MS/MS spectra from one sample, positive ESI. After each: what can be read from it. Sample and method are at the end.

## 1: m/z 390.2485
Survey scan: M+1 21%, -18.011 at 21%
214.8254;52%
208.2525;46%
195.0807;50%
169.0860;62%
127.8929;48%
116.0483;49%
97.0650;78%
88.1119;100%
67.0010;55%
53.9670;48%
Tentative composition C19H36NO7+. This scan alone may not settle the call. Confidence 0.83. Eluted at 28.8 min. CE 30.
Peaks: 88.1119 C5H14N+; 97.0650 C6H9O+; 116.0483 C8H6N+; 169.0860 C9H13O3+; 195.0807 C14H11O+

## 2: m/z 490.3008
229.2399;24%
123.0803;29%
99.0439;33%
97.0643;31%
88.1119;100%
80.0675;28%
Candidate ion formulas, none certain: C24H44NO9+, score 0.81. Under C24H44NO9+: fragment formulas: 123.0803 C8H11O+, 99.0439 C5H7O2+, 97.0643 C6H9O+. The spectrum may be mixed. Eluted at 28.8 min. CE 30.

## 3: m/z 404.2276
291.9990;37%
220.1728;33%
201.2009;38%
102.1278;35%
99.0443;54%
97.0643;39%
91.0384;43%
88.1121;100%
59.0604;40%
Tentative composition C19H34NO8+. This scan alone may not settle the call. Confidence 0.71. The spectrum may be mixed. Eluted at 28.8 min. CE 30.
Peaks: 88.1121 C5H14N+; 91.0384 C3H7O3+; 97.0643 C6H9O+; 99.0443 C5H7O2+; 102.1278 C6H16N+

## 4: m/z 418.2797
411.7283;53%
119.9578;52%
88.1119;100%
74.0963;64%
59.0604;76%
Composition C21H40NO7+; not identified further. This scan alone may not settle the call. Much of the strong signal is not assigned to this ion. The spectrum may be mixed. Eluted at 28.8 min. CE 30.

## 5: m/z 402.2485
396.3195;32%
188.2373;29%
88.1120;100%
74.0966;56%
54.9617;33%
Tentative composition C20H36NO7+. This ion alone may not settle the call. Confidence 0.88. The spectrum may be mixed. Eluted at 28.8 min. CE 30.
Peaks: 74.0966 C4H12N+; 88.1120 C5H14N+

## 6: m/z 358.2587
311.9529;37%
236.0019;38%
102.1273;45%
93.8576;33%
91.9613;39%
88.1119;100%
Tentative composition C19H36NO5+. This scan alone may not settle the call. Much of the strong signal is not assigned to this ion. The spectrum may be mixed. Eluted at 28.8 min. CE 30.

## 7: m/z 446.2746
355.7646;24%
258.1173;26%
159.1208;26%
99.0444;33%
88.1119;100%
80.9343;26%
Tentative composition C22H40NO8+. This scan alone may not settle the call. Confidence 0.89. The spectrum may be mixed. Eluted at 28.8 min. CE 30.
Peaks: 88.1119 C5H14N+; 99.0444 C5H7O2+; 258.1173 C8H20NO8+

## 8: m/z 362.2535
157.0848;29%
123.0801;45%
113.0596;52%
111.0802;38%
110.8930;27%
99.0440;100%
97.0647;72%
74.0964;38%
Tentative composition C18H36NO6+. Confidence 0.81. The spectrum may be mixed. Eluted at 28.8 min. CE 30.
Peaks: 74.0964 C4H12N+; 97.0647 C6H9O+; 99.0440 C5H7O2+; 111.0802 C7H11O+; 113.0596 C6H9O2+; 123.0801 C8H11O+; 157.0848 C8H13O3+

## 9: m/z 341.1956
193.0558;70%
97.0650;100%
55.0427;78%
Tentative composition C18H29O6+. The spectrum may be mixed. Eluted at 28.8 min. CE 30.

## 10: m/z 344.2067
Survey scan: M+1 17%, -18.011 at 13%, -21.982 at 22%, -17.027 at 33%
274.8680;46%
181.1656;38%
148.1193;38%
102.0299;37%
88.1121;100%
Tentative composition C17H30NO6+. This ion alone may not settle the call. Eluted at 28.8 min. CE 30.

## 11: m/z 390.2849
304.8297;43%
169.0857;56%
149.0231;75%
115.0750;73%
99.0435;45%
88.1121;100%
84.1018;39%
Tentative composition C20H40NO6+. This scan alone may not settle the call. Confidence 0.82. The spectrum may be mixed. Eluted at 28.8 min. CE 30.
Peaks: 88.1121 C5H14N+; 99.0435 C5H7O2+; 115.0750 C6H11O2+; 149.0231 C8H5O3+; 169.0857 C9H13O3+

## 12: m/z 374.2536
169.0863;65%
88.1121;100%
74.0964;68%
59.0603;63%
Tentative composition C19H36NO6+. This scan alone may not settle the call. Confidence 0.88. The spectrum may be mixed. Eluted at 28.8 min. CE 30.
Peaks: 74.0964 C4H12N+; 88.1121 C5H14N+; 169.0863 C9H13O3+

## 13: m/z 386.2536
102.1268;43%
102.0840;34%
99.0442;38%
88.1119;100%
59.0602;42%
Tentative composition C20H36NO6+. This scan alone may not settle the call. Confidence 0.83. The spectrum may be mixed. Eluted at 28.8 min. CE 30.
Peaks: 88.1119 C5H14N+; 99.0442 C5H7O2+; 102.1268 C6H16N+

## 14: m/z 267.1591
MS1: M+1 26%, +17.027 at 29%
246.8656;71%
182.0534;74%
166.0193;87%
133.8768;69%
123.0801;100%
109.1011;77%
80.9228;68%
Tentative composition C15H23O4+. Much of the strong signal is not assigned to this ion. Eluted at 28.8 min. CE 30.

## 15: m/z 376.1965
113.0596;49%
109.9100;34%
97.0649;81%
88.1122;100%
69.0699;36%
Tentative composition C17H30NO8+. This scan alone may not settle the call. Confidence 0.86. The spectrum may be mixed. Eluted at 28.8 min. CE 30.
Peaks: 69.0699 C5H9+; 88.1122 C5H14N+; 97.0649 C6H9O+; 113.0596 C6H9O2+

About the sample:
Sample origin: Caenorhabditis elegans
Mass spectrometer: Thermo Orbitrap ID-X Tribrid
Time: day 1 adult
Method: positive mode lipidomics, C18
Genotype: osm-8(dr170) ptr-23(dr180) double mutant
Medium: NGM plates with OP50, 51 mM NaCl
Material: whole worms (day 1 adults)
Sample: sample source: C.Elegans tissue
Study: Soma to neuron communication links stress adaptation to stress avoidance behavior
